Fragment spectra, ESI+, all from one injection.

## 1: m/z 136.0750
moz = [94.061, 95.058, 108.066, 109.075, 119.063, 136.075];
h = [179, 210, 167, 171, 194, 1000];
Best ion formula, uncertain: C8H10NO+. This scan alone may not settle the call. RT 9.0 min.

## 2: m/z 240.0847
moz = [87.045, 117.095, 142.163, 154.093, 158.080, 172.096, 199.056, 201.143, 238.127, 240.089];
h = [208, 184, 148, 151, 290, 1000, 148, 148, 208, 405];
By mass alone: 87.045 C4H7O2+. RT 9.2 min.

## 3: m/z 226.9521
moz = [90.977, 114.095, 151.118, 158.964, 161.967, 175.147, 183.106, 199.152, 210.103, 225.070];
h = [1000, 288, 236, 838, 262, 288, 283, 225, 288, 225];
Probably not a sample metabolite as such: salt cluster ion, C3HO4F3Na3+. This scan alone may not settle the call. RT 9.8 min.

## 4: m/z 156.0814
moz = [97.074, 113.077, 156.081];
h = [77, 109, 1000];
Best ion formula, uncertain: C11H10N+. This scan alone may not settle the call. RT 9.7 min.

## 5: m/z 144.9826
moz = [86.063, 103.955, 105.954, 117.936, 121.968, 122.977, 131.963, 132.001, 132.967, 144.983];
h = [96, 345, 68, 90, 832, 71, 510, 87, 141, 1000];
Probably not a sample metabolite as such: iron adduct ion, FeC3H7NO2+. RT 9.4 min.

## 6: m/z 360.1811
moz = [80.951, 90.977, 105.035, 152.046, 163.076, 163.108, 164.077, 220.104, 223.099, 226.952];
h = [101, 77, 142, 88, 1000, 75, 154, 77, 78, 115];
Best ion formula, uncertain: C20H26NO5+. RT 9.7 min.
Peak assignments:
  163.076 C10H11O2+ (C10H15NO3 lost)

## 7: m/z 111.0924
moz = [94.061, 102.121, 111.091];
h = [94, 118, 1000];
Best ion formula, uncertain: C6H11N2+. This scan alone may not settle the call. RT 9.4 min.

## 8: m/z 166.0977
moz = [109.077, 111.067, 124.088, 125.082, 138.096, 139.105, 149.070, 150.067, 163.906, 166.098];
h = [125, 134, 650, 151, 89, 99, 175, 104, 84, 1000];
Best ion formula, uncertain: C8H12N3O+. RT 9.3 min.
Peak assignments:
  166.098 C8H12N3O+ (precursor)
  150.067 C7H8N3O+ (CH4 lost)
  149.070 C8H9N2O+ (NH3 lost)
  124.088 C6H10N3+ (C2H2O lost)
  109.077 C6H9N2+ (C2H3NO lost)

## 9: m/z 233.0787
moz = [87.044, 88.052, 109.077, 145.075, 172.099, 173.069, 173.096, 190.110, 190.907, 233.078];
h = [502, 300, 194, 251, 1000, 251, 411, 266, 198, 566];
By mass alone: 87.044 C4H7O2+. RT 9.5 min.

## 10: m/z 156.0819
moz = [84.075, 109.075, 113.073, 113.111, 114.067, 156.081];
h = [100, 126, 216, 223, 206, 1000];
Best ion formula, uncertain: C11H10N+. This scan alone may not settle the call. RT 9.7 min.

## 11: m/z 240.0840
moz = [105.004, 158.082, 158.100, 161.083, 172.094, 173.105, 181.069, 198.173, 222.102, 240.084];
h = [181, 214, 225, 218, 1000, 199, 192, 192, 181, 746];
Best ion formula, uncertain: C9H15NNaO5+. Another ion of the same compound would help confirm this. RT 9.1 min.
Peak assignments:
  240.084 C9H15NNaO5+ (precursor)
  158.082 C7H12NO3+ (C2H3NaO2 lost)

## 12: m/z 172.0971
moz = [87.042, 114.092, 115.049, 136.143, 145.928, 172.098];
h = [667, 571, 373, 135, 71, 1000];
C8H14NO3+; most likely C8H13NO3 as [M+H]+. No structure assigned. RT 9.1 min.

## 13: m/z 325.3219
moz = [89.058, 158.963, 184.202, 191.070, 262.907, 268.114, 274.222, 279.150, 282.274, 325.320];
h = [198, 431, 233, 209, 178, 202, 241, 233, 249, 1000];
By mass alone: 89.058 C4H9O2+. Often a marker: 89.058 (polyethylene glycol unit); isomers are possible. RT 9.4 min.

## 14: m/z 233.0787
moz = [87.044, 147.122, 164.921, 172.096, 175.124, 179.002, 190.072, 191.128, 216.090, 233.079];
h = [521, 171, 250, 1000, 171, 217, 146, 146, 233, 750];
Precursor loses HNCO to 190.072. By mass alone: 87.044 C4H7O2+. RT 8.9 min.

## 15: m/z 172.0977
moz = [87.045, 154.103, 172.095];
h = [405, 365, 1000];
Best ion formula, uncertain: C8H14NO3+. This scan alone may not settle the call. RT 9.2 min.
Peak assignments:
  172.095 C8H14NO3+ (precursor)
  87.045 C4H7O2+ (C4H7NO lost)

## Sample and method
Organism or sample type: Homo sapiens
Mass spectrometer: maXis (Bruker Daltonics maXis series)
Preparation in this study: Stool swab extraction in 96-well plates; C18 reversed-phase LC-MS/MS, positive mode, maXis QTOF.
Material: human stool
Study: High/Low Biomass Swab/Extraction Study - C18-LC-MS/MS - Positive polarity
